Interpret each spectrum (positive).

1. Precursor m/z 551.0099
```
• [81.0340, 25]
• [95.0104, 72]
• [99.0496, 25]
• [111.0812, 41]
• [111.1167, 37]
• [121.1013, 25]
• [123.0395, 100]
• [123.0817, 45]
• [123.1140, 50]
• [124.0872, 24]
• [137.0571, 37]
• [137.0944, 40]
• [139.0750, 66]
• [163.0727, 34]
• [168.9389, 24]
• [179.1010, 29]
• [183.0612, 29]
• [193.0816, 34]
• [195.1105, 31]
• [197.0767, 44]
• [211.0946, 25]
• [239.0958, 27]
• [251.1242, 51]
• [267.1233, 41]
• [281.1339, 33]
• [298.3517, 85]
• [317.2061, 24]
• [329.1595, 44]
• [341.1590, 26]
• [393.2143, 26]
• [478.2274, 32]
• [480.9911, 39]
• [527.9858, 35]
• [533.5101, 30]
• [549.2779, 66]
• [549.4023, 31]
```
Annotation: By mass alone: 123.0817 C8H11O+, 121.1013 C9H13+, 111.1167 C8H15+, 111.0812 C7H11O+, 81.0340 C5H5O+. Formula: undetermined. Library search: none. Elutes at 515 s.

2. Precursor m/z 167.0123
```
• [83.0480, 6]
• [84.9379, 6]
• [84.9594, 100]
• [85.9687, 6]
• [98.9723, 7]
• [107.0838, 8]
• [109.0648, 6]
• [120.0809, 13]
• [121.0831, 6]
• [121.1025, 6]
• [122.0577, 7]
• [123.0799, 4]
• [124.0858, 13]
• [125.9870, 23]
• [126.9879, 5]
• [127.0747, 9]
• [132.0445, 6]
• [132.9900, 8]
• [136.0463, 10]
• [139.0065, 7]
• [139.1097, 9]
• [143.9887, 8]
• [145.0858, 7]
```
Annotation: Likely calcium adduct ion: CaC5H7N2O2+. This scan alone may not settle the call. Elutes at 318 s.

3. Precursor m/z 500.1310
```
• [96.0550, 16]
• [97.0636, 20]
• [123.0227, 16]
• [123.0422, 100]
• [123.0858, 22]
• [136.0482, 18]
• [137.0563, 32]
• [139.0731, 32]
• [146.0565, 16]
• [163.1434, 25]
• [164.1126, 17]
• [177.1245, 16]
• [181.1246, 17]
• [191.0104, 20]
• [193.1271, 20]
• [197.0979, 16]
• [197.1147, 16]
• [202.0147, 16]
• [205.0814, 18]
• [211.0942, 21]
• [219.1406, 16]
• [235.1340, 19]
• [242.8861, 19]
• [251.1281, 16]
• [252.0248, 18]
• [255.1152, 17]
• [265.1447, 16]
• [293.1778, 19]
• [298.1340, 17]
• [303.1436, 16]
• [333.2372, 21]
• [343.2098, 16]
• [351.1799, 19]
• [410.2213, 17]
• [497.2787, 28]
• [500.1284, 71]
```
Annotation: By mass alone: 163.1434 C7H19N2O2+, 96.0550 C4H6N3+. Formula: undetermined. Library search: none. Elutes at 442 s.

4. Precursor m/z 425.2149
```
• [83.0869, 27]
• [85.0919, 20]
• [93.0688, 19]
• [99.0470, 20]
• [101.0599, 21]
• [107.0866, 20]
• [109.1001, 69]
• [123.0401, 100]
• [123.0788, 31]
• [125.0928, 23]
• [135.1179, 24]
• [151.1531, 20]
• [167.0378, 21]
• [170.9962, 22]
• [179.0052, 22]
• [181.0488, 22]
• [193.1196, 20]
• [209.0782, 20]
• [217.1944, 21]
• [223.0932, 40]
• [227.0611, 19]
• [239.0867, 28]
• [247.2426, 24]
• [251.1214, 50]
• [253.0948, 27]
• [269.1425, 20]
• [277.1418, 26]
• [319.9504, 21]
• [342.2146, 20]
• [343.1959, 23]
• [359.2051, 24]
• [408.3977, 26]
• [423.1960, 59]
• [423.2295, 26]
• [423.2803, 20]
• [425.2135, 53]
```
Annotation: Best ion formula, uncertain: C20H34NaO8+. The call may need more than this one scan. Elutes at 460 s.

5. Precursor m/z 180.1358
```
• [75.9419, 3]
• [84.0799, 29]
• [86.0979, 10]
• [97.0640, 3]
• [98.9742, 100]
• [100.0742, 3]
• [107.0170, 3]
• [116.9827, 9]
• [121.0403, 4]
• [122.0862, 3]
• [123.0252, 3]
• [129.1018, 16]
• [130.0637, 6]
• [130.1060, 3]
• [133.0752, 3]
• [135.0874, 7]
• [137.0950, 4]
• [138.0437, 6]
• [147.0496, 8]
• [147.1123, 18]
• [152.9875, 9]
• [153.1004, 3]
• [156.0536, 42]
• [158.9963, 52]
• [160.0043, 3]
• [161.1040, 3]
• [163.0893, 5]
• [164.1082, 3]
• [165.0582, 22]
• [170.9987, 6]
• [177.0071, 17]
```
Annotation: By mass alone: 147.1123 C6H15N2O2+, 84.0799 C5H10N+. Commonly read as 84.0799 (lysine or pipecolate immonium), though other structures fit. Formula: undetermined. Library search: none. Elutes at 127 s.

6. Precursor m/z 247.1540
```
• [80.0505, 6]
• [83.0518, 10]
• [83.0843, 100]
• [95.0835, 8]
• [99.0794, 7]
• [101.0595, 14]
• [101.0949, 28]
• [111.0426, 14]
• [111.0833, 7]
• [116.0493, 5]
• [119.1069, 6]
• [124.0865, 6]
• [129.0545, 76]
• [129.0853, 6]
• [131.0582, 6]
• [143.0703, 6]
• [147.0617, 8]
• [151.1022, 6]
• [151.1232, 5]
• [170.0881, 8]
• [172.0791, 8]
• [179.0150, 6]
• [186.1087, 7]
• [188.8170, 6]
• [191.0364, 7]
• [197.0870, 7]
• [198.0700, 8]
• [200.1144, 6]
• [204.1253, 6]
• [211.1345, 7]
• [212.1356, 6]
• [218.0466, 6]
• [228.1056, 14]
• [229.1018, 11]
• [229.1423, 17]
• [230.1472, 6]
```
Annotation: Best ion formula, uncertain: C12H23O5+. Elutes at 174 s.

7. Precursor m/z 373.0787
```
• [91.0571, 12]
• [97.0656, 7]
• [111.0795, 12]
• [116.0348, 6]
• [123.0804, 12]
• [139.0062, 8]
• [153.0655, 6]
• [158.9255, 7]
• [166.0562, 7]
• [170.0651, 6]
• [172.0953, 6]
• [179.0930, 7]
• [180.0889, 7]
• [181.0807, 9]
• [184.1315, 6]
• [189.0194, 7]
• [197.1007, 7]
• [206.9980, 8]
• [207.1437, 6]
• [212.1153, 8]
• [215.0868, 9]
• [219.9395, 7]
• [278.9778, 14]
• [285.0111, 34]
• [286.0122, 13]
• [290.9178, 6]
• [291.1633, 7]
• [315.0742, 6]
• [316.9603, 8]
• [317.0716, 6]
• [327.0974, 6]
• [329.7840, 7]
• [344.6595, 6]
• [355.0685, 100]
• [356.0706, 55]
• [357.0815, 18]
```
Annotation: Best ion formula, uncertain: C17H11F6N2O+. Elutes at 261 s.

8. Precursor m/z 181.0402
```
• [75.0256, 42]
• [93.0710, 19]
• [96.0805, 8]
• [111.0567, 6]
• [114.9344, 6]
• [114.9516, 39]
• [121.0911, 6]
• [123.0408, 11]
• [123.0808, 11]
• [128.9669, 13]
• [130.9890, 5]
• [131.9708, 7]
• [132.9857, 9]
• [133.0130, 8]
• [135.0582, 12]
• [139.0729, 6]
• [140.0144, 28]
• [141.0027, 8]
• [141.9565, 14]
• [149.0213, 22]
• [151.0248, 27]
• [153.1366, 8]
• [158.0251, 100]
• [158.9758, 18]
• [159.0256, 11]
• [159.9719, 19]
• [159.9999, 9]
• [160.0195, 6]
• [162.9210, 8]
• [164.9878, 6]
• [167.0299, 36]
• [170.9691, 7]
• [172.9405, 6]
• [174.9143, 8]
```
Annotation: Formula: undetermined. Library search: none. Elutes at 223 s.

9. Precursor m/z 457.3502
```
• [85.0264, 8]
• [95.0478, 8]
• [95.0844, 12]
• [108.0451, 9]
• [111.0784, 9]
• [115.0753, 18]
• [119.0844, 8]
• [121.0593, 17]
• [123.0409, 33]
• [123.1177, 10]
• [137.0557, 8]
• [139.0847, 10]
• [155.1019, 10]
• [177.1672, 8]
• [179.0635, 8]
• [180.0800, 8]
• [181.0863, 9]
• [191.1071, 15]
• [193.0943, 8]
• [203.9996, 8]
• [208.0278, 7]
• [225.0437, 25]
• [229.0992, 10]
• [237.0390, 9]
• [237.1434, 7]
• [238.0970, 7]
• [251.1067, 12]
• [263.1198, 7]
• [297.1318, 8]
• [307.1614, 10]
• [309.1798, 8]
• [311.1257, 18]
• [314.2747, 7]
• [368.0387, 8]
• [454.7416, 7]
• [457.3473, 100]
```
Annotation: By mass alone: 123.1177 C9H15+, 108.0451 C6H6NO+. Formula: undetermined. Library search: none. Elutes at 400 s.

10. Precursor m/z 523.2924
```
• [84.0800, 9] [C5H10N+]
• [86.0960, 74] [C5H12N+]
• [98.0595, 9] [C5H8NO+]
• [110.0680, 14]
• [120.0796, 100]
• [121.0831, 10]
• [130.0665, 11]
• [132.1020, 12] [C6H14NO2+]
• [136.0782, 10]
• [137.0579, 9]
• [159.0915, 18] [C10H11N2+]
• [170.0592, 11] [C9H6N4+•]
• [182.0631, 10]
• [184.0996, 9]
• [201.1233, 9] [C9H17N2O3+]
• [211.1448, 23] [C11H19N2O2+]
• [213.1243, 15] [C10H17N2O3+]
• [217.1341, 31] [C13H17N2O+]
• [229.1002, 9] [C18H13+]
• [229.1550, 9] [C11H21N2O3+]
• [245.1272, 52]
• [251.1234, 12]
• [252.1441, 9]
• [261.1597, 28] [C15H21N2O2+]
• [263.1401, 24] [C14H19N2O3+]
• [279.1694, 38] [C15H23N2O3+]
• [302.1499, 26] [C16H20N3O3+]
• [310.2047, 9]
• [313.1539, 14] [C18H21N2O3+]
• [358.2104, 28]
• [377.2371, 12] [C25H31NO2+•]
• [410.2109, 33] [C28H28NO2+]
• [498.5048, 10]
• [520.2886, 12]
• [521.2664, 14]
• [523.2919, 99] [C29H39N4O5+ (precursor)]
```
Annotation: Best ion formula, uncertain: C29H39N4O5+. Elutes at 176 s.
Possible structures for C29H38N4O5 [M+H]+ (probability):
CC(C)CC(N)C(=O)N1CCCC1C(=O)NC(Cc1ccccc1)C(=O)NC(Cc1ccccc1)C(=O)O (0.14)
none of these (0.86)

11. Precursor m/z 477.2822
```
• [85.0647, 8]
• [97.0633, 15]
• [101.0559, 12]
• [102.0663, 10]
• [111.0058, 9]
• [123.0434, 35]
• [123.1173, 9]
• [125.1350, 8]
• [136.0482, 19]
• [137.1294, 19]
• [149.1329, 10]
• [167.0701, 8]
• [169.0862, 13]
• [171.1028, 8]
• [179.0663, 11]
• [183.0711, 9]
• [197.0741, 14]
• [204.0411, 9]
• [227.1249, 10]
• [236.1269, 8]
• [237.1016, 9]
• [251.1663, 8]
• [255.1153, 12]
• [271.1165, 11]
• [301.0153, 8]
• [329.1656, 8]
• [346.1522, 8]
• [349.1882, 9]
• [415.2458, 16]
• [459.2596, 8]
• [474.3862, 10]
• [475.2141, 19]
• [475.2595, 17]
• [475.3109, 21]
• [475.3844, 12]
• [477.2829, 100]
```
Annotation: By mass alone: 171.1028 C9H15O3+, 149.1329 C11H17+, 123.1173 C9H15+. Formula: undetermined. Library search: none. Elutes at 563 s.

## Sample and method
Organism: Eggerthella lenta
Mass spectrometer: maXis
Preparation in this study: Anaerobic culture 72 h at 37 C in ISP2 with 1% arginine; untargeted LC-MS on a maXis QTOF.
Medium: ISP2 with 1% arginine
Setting: anaerobic, 37 C
Time: 72 h
Method: maXis
Strain: DSM2243UCSF
Project: UCSF E lenta cultures of 30 isolates
Accession: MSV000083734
